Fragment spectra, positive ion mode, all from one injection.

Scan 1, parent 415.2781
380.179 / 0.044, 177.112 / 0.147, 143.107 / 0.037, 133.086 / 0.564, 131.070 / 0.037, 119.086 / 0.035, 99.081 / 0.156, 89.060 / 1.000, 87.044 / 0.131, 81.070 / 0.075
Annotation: Low-mass fragments fit 133.086 C6H13O3+, 99.081 C6H11O+, 89.060 C4H9O2+, 87.044 C4H7O2+, 81.070 C6H9+. Possible markers: 133.086 (polyethylene glycol unit), 89.060 (polyethylene glycol unit). Retention 5.9 min.

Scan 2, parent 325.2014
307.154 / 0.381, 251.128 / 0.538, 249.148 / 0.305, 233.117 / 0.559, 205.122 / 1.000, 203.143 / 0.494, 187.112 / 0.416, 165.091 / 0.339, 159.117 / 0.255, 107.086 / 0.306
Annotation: Ion C18H29O5+, likely [M+H]+ of C18H28O5; structure open. Confidence 0.86. Retention 5.7 min.
Assigned peaks: 107.086 = C8H11+; 159.117 = C12H15+; 165.091 = C10H13O2+; 203.143 = C14H19O+; 205.122 = C13H17O2+; 249.148 = C15H21O3+ (C3H8O2 lost); 251.128 = C14H19O4+ (C4H10O lost)

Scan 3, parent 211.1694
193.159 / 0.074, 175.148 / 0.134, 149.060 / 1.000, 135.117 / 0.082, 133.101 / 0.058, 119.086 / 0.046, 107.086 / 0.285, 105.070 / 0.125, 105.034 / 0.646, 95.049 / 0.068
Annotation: Ion C13H23O2+, likely [M+H]+ of C13H22O2; structure open. Retention 5.7 min.

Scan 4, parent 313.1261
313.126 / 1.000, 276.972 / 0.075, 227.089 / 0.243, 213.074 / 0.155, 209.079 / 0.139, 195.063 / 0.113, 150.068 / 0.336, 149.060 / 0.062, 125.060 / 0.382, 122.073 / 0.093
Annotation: Ion C13H22NaO7+, likely [M+Na]+ of C13H22O7; structure open. This ion alone may not settle the call. Confidence 0.87. Retention 5.8 min.
Assigned peaks: 122.073 = C8H10O+•; 125.060 = C7H9O2+; 149.060 = C9H9O2+; 150.068 = C9H10O2+•; 195.063 = C8H12NaO4+; 209.079 = C9H14NaO4+; 213.074 = C8H14NaO5+; 227.089 = C9H16NaO5+ (C4H6O2 lost); 313.126 = C13H22NaO7+ (precursor)

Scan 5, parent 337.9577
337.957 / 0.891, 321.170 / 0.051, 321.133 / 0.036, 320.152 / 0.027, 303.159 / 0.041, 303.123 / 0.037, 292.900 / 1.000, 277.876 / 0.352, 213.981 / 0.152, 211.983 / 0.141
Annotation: Tentative formulas, best first: C14H10BrClNO2+ (58% of fragment height). Top candidate: [M+H]+ of C14H9BrClNO2. Precursor loses C2H7N to 292.900. Retention 5.8 min.

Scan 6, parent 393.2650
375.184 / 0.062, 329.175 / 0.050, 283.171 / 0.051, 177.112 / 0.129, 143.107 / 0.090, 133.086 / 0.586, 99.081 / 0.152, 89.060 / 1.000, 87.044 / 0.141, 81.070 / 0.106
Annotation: Tentative composition C23H37O5+. Confidence 0.70. Retention 5.9 min.
Assigned peaks: 81.070 = C6H9+; 87.044 = C4H7O2+; 99.081 = C6H11O+; 143.107 = C8H15O2+

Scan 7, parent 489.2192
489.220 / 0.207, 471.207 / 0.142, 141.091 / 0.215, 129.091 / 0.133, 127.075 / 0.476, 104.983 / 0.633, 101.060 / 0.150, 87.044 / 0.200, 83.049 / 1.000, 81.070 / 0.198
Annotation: Tentative formulas, best first: C20H41O9S2+ (100% of fragment height). Top candidate: [M+H]+ of C20H40O9S2. Under C20H41O9S2+: fragments: 471.207 C20H39O8S2+, 141.091 C8H13O2+, 129.091 C7H13O2+, 127.075 C7H11O2+, 101.060 C5H9O2+, 87.044 C4H7O2+, 83.049 C5H7O+, 81.070 C6H9+. Precursor loses H2O to 471.207. Retention 5.9 min.

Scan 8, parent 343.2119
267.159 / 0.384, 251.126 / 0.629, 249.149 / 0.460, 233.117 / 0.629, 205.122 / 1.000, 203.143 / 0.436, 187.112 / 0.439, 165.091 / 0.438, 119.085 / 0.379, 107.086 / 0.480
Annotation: The ion is C18H31O6+. This ion alone may not settle the call. Confidence 0.97. Retention 5.8 min.
Assigned peaks: 107.086 = C8H11+; 119.085 = C9H11+; 165.091 = C10H13O2+; 187.112 = C13H15O+; 249.149 = C15H21O3+ (C3H10O3 lost); 267.159 = C15H23O4+ (C3H8O2 lost)

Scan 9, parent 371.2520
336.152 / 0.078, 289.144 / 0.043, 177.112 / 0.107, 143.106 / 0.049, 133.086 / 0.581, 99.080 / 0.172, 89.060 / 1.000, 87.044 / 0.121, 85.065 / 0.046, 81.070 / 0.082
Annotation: Low-mass fragments fit 133.086 C6H13O3+, 99.080 C6H11O+, 89.060 C4H9O2+, 87.044 C4H7O2+, 81.070 C6H9+. Possible markers: 133.086 (polyethylene glycol unit), 89.060 (polyethylene glycol unit). Retention 5.7 min.

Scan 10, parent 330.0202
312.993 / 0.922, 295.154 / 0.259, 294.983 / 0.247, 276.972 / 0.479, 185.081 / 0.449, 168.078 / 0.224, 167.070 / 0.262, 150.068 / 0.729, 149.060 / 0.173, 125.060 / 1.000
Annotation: Tentative formulas, best first: C12H13NO6PS+ (74% of fragment height); C13H13ClNO5S+ (74% of fragment height). Precursor loses NH3 to 312.993, H2O + NH3 to 294.983. Low-mass fragments fit 125.060 C7H9O2+. Retention 5.8 min.

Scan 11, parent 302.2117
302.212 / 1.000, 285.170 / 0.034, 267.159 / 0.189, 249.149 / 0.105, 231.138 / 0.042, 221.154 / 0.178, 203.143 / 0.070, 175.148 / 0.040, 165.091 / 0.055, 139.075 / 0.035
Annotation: Low-mass fragments fit 165.091 C10H13O2+, 139.075 C8H11O2+. Retention 5.7 min.

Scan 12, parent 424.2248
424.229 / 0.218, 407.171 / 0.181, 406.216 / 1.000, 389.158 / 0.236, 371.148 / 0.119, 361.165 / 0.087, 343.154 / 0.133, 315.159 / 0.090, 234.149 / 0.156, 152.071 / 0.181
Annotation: Low-mass fragments fit 152.071 C8H10NO2+. Retention 5.8 min.

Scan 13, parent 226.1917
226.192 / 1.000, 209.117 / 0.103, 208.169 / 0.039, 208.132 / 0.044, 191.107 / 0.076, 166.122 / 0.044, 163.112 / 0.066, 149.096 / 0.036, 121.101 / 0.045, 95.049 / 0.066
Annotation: Low-mass fragments fit 121.101 C9H13+, 95.049 C6H7O+. Retention 5.8 min.

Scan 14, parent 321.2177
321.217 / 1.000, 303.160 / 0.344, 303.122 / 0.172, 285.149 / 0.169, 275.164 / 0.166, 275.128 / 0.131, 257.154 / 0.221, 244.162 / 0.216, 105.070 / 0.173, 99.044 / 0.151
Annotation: Probably not a sample metabolite as such: calcium adduct ion, CaC12H33N4O3+. Confidence 0.52. Retention 5.9 min.

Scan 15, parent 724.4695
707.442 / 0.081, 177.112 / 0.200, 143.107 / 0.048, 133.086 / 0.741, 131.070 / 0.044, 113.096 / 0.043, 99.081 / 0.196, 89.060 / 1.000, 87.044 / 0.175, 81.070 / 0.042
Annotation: Tentative composition C32H70NO16+. Confidence 0.59. Retention 5.7 min.
Structure candidates for C32H66O16 [M+NH4]+, most likely first: OCCOCCOCCOCCOCCOCCOCCOCCCCOCCOCCOCCOCCOCCOCCOCCO (in silico): 11%; CCOCCOCCOCCOCCOCCOCCOCCOCCOCCOCCOCCOCCOCCOCCOCCO: 4%; none of these: 85%
Assigned peaks: 81.070 = C6H9+; 87.044 = C4H7O2+; 89.060 = C4H9O2+; 99.081 = C6H11O+; 113.096 = C7H13O+; 131.070 = C6H11O3+; 133.086 = C6H13O3+; 143.107 = C8H15O2+; 177.112 = C8H17O4+; 707.442 = C32H67O16+ (NH3 lost)

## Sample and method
Source given for the study: environmental samples
MS platform: Q Exactive
Preparation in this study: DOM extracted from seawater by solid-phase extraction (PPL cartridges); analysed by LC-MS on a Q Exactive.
Run details: extract: solid-phase extraction (PPL); method: Q Exactive LC-MS; material: coral reef seawater dissolved organic matter; setting: coral reef
Dataset: DOM - Curacao Coral Reef
Tags: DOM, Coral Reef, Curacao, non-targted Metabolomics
